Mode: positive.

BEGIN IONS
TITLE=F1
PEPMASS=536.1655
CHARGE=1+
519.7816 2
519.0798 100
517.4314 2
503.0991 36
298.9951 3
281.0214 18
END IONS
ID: Reads as siloxane background ion. This scan alone may not settle the call. Estimated probability 0.93. Elutes at 18.9 min.

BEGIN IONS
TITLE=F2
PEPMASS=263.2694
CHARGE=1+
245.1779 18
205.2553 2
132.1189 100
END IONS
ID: Best ion formula, uncertain: C14H35N2O2+. This scan alone may not settle the call. Much of the strong signal is not assigned to this ion. Elutes at 18.1 min.

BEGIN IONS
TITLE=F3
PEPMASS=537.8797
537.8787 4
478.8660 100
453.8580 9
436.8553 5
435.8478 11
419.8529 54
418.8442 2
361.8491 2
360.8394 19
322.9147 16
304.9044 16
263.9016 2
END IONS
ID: Reads as inorganic or metal-containing ion. Estimated probability 0.80. Elutes at 18.7 min.

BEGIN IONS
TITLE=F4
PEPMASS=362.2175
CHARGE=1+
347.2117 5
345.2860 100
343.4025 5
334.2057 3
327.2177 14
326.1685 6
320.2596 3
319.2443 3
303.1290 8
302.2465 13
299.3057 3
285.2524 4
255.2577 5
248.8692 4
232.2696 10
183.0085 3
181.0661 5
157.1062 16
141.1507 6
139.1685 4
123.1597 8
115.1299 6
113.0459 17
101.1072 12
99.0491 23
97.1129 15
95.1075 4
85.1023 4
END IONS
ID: Ion formula C17H32NO7+; adduct and structure open. This scan alone may not settle the call. Elutes at 19.2 min.

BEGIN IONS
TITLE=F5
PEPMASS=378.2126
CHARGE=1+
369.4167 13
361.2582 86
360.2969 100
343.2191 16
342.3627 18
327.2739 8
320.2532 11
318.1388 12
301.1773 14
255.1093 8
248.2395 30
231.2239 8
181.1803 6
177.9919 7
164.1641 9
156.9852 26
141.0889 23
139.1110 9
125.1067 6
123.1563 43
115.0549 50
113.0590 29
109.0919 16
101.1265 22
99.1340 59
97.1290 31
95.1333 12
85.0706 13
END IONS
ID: Small ions: 125.1067 C7H13N2+, 115.0549 C9H7+. Elutes at 18.1 min.

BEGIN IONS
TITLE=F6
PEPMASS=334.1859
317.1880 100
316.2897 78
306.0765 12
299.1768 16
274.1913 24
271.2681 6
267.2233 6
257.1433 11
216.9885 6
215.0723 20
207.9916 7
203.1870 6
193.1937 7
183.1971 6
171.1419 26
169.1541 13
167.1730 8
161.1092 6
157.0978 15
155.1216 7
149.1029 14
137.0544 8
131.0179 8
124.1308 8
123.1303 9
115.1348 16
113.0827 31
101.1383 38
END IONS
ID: Best ion formula, uncertain: C15H28NO7+. This scan alone may not settle the call. Elutes at 19.1 min.

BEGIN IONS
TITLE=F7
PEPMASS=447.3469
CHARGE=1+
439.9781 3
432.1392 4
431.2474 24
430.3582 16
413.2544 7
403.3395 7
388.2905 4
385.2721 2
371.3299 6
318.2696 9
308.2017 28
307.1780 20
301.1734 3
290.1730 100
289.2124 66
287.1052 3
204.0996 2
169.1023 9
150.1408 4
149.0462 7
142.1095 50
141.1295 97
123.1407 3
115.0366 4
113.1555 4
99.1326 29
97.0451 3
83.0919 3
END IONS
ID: Best ion formula, uncertain: C28H47O4+. Much of the strong signal is not assigned to this ion. Elutes at 18.7 min.

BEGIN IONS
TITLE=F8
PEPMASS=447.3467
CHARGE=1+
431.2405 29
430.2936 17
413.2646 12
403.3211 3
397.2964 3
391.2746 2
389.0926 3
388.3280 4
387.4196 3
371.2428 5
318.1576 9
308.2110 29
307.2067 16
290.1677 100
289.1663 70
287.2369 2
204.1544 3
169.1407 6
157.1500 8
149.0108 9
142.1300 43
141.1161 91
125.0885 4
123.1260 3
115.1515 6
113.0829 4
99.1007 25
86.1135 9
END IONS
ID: Best ion formula, uncertain: C28H47O4+. This scan alone may not settle the call. Much of the strong signal is not assigned to this ion. Elutes at 19.1 min.

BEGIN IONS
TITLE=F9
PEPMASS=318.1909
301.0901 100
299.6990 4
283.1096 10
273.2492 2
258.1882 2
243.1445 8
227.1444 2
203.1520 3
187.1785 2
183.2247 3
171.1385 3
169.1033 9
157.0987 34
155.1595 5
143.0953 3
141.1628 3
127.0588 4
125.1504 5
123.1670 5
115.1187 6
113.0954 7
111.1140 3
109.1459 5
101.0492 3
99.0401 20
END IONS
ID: Ion formula C15H28NO6+; adduct and structure open. This scan alone may not settle the call. Much of the strong signal is not assigned to this ion. Elutes at 18.4 min.

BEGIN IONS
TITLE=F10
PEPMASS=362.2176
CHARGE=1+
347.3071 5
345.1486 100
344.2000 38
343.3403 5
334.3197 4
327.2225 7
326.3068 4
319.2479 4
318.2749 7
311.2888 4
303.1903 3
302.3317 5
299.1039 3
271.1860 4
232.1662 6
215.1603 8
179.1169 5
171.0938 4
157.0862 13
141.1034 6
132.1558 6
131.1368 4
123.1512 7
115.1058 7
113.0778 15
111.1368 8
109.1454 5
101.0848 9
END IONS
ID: Ion formula C17H32NO7+; adduct and structure open. This scan alone may not settle the call. Elutes at 18.4 min.

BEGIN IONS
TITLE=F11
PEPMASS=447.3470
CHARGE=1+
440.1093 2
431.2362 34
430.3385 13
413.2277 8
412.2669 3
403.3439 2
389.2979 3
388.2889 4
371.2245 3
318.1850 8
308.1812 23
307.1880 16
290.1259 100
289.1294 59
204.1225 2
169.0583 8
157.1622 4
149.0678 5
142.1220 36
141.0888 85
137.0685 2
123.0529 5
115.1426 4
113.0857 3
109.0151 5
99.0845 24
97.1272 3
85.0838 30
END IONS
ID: Best ion formula, uncertain: C28H47O4+. Much of the strong signal is not assigned to this ion. Elutes at 18.1 min.

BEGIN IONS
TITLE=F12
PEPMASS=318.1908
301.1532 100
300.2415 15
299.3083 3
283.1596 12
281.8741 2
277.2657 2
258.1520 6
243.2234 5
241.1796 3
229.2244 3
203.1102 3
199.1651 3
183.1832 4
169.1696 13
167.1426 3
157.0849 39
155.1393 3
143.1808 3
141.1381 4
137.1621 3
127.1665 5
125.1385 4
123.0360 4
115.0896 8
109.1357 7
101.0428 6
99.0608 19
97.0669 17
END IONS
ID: Ion formula C15H28NO6+; adduct and structure open. This scan alone may not settle the call. Elutes at 19.2 min.

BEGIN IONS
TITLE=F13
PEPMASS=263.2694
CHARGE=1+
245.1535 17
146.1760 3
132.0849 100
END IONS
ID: Best ion formula, uncertain: C14H35N2O2+. This scan alone may not settle the call. Much of the strong signal is not assigned to this ion. Elutes at 19.0 min.

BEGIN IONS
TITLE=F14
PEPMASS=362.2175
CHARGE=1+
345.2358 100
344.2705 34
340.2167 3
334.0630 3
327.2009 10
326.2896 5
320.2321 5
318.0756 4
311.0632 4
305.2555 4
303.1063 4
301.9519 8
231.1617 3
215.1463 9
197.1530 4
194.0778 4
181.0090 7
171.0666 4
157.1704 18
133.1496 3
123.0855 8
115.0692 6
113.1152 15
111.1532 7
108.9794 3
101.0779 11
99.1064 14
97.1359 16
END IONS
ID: Ion formula C17H32NO7+; adduct and structure open. This scan alone may not settle the call. Elutes at 18.1 min.

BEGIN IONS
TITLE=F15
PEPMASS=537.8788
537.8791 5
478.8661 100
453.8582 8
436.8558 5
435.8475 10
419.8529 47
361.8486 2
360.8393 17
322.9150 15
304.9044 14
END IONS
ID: Reads as inorganic or metal-containing ion. Estimated probability 0.80. Elutes at 18.2 min.

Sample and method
Acquired on: LTQ Velos ETD
Study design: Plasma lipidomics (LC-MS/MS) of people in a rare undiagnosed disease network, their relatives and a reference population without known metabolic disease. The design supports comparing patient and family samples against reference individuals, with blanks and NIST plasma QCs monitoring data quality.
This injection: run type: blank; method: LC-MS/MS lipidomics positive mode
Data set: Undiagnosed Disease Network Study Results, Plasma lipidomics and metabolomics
